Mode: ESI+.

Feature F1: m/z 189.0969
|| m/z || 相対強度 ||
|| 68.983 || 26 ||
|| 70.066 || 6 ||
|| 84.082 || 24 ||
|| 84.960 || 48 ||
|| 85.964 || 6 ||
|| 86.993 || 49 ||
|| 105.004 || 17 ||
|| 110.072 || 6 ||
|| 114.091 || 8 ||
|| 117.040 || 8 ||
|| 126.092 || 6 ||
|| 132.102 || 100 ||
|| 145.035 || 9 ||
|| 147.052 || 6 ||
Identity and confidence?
Small ions: 110.072 C5H8N3+. RT 0.2 min.

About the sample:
Organism: Acinonyx jubatus
MS platform: maXis
Study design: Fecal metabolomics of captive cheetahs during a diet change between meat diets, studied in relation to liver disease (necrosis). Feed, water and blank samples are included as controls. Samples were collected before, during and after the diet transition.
Time: Pre-transition
Treatment: diet change to new meat diet
Health: healthy
Method: C18 positive ESI maXis
Material: feces
Study: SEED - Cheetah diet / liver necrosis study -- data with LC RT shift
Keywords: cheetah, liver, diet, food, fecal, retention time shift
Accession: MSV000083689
